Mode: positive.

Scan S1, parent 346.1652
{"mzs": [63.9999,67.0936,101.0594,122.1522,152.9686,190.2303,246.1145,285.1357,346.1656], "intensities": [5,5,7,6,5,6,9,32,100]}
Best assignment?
Ion formula probably C19H24NO5+. This scan alone may not settle the call. Retention time: 1.0 min.
Ranked candidates for C19H23NO5 [M+H]+: COC(=O)C12CCC(=O)c3c(C)ccc(c31)N(C(=O)OC(C)(C)C)C2, p=0.06; COC(=O)C12CCC(=O)c3ccc(C)c(c31)N(C(=O)OC(C)(C)C)C2, p=0.03; Metaphanine, COc1ccc2c(c1OC)C13CCC(=O)C4(O)OC2CC41N(C)CC3, p=0.03; other, p=0.88

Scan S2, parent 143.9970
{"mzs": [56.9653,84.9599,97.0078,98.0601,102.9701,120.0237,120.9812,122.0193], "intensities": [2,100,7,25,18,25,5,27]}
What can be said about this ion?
Reads as inorganic or metal-containing ion. This scan alone may not settle the call. Retention time: 1.1 min.

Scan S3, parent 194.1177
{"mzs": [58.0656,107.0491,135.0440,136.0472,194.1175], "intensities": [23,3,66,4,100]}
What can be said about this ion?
Mass differences fit C3H9N to 135.0440. [M]+ of C11H16NO2; best candidate, uncertain: (4-carboxyphenyl)methyl-trimethylazanium, C[N+](C)(C)Cc1ccc(C(=O)O)cc1. Retention time: 1.1 min.
Ranked candidates for C11H16NO2 [M]+: (4-carboxyphenyl)methyl-trimethylazanium, C[N+](C)(C)Cc1ccc(C(=O)O)cc1, p=0.58; (3-carboxyphenyl)methyl-trimethylazanium, C[N+](C)(C)Cc1cccc(C(=O)O)c1, p=0.06; other, p=0.36

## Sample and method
Sample origin: Rattus
MS platform: Q Exactive
Study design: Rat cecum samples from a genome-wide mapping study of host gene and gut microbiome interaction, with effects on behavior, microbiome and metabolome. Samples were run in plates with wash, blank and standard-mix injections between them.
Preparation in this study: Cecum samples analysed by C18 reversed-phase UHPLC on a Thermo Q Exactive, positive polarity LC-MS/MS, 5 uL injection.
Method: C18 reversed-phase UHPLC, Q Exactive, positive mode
Material: cecum
Dataset: SEED - Rat Cecum
MassIVE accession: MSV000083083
